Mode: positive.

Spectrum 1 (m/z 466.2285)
major (over 15%): 69.0338 [C4H5O+]	87.0441 [C4H7O2+]	155.0701 [C8H11O3+] | minor (up to 15%): 70.0653	105.0546 [C4H9O3+]	173.0809 [C8H13O4+]	191.0910 [C8H15O5+]	259.1177 [C12H19O6+]	277.1273 [C12H21O7+ (loss of C8H15NO4)]
[M+NH4]+ of C20H32O11; best candidate, uncertain: CC(O)CC(=O)OC(C)CC(=O)OC(C)CC(=O)OC(C)CC(=O)OC(C)CC(=O)O. Estimated probability 0.67. Eluted at 4.3 min.
Structure candidates for C20H32O11 [M+NH4]+, most likely first: CC(O)CC(=O)OC(C)CC(=O)OC(C)CC(=O)OC(C)CC(=O)OC(C)CC(=O)O 0.67 | something else 0.33

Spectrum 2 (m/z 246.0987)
major (over 15%): 187.0501 [C10H7N2O2+ (loss of CH5N3)]	193.0607	203.0926 [C10H11N4O+ (loss of HNCO)]	217.0720 [C10H9N4O2+ (loss of CH3N)]	229.0720 [C11H9N4O2+ (loss of NH3)]	246.0984 [precursor] | minor (up to 15%): 118.0650 [C8H8N+ (loss of C3H4N4O2)]	133.0761 [C8H9N2+ (loss of C3H3N3O2)]	158.0714 [C9H8N3+ (loss of C2H4N2O2)]	159.0553 [C9H7N2O+ (loss of C2H5N3O)]	161.0710 [C9H9N2O+ (loss of C2H3N3O)]	165.0658 [C8H9N2O2+ (loss of C3H3N3)]	176.0817 [C9H10N3O+ (loss of C2H2N2O)]	186.0662 [C10H8N3O+ (loss of CH4N2O)]
[M+H]+ of C11H11N5O2; best candidate, uncertain: N=C1NC(=O)C(=C2CCNC(=O)c3[nH]ccc32)N1. Estimated probability 0.59. Eluted at 4.3 min.
Structure candidates for C11H11N5O2 [M+H]+, most likely first: N=C1NC(=O)C(=C2CCNC(=O)c3[nH]ccc32)N1 0.59 | NC1=NC(=C2CNC(=O)c3[nH]ccc3C2)C(=O)N1 0.06 | something else 0.35

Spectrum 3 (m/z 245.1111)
major (over 15%): 197.0894 [C7H14N2NaO3+ (loss of CH4O2)]	215.1001 [C7H16N2NaO4+ (loss of CH2O)]	245.1104 [precursor] | minor (up to 15%): 70.0653 [C4H8N+ (loss of C4H10NNaO5)]
Ion formula probably C8H18N2NaO5+. Estimated probability 0.75. Eluted at 4.3 min.

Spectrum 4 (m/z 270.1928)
major (over 15%): 183.1488 [C10H19N2O+ (loss of C2H5N3O)]	211.1440 [C11H19N2O2+ (loss of CH5N3)]	270.1926 [precursor] | minor (up to 15%): 98.0600 [C5H8NO+ (loss of C7H16N4O)]	211.1643	253.1664 [C12H21N4O2+ (loss of NH3)]
Tentatively cyclo(L-Leu-Arg), CC(C)CC1NC(=O)C(CCCNC(=N)N)NC1=O or a related isomer (C12H23N5O2, [M+H]+). Estimated probability 0.52. Eluted at 4.3 min.
Structure candidates for C12H23N5O2 [M+H]+, most likely first: cyclo(L-Leu-Arg), CC(C)CC1NC(=O)C(CCCNC(=N)N)NC1=O 0.25 | CCC(C)C1NC(=O)C(CCCNC(=N)N)NC1=O (in silico) 0.07 | something else 0.68

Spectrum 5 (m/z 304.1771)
major (over 15%): 217.1338 [C13H17N2O+ (loss of C2H5N3O)]	245.1284 [C14H17N2O2+ (loss of CH5N3)]	304.1769 [precursor] | minor (up to 15%): 60.0563	98.0600 [C5H8NO+]	120.0804 [C8H10N+ (loss of C7H12N4O2)]	181.0453	200.1073 [C13H14NO+ (loss of C2H8N4O)]	244.1450 [C14H18N3O+ (loss of CH4N2O)]	245.1044	287.1498 [C15H19N4O2+ (loss of NH3)]
Tentatively N=C(N)NCCCC1NC(=O)C(Cc2ccccc2)NC1=O or a related isomer (C15H21N5O2, [M+H]+). Estimated probability 0.52. Eluted at 4.3 min.
Structure candidates for C15H21N5O2 [M+H]+, most likely first: N=C(N)NCCCC1NC(=O)C(Cc2ccccc2)NC1=O 0.43 | something else 0.57

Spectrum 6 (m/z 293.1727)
major (over 15%): 205.1562 [C12H22NaO+ (loss of C3H4O3)]	275.1622 [C15H24NaO3+ (loss of H2O)]	293.1718 [precursor] | minor (up to 15%): 79.0947	231.1727 [C14H24NaO+ (loss of CH2O3)]	247.1674 [C14H24NaO2+ (loss of CH2O2)]
C15H26NaO4+; most likely C15H26O4 as [M+Na]+. No structure assigned. Estimated probability 0.85. Eluted at 4.4 min.

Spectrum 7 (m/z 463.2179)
major (over 15%): 69.0339 [C4H5O+]	83.0493 [C5H7O+]	87.0442 [C4H7O2+]	169.0857 [C9H13O3+] | minor (up to 15%): 67.0257	101.0602 [C5H9O2+]	105.0543 [C4H9O3+]	155.0703 [C8H11O3+]	220.7638	309.3220	345.2568	366.9669	374.3328	383.3276
C21H35O11+; most likely C21H34O11 as [M+H]+. No structure assigned. Estimated probability 0.71. Eluted at 4.6 min.

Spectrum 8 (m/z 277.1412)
major (over 15%): 123.0417 [C5H8NaO2+ (loss of C9H14O2)]	165.0523 [C7H10NaO3+ (loss of C7H12O)]	277.1406 [precursor] | minor (up to 15%): 69.0338 [C4H5O+]	87.0440 [C4H7O2+ (loss of C10H15NaO2)]	107.9432	120.0552	157.0490 [C7H9O4+ (loss of C7H13Na)]	188.1027	226.2083
Ion formula probably C14H22NaO4+. Estimated probability 0.65. Eluted at 4.7 min.

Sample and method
Source given for the study: environmental samples
Instrument: Q Exactive
Run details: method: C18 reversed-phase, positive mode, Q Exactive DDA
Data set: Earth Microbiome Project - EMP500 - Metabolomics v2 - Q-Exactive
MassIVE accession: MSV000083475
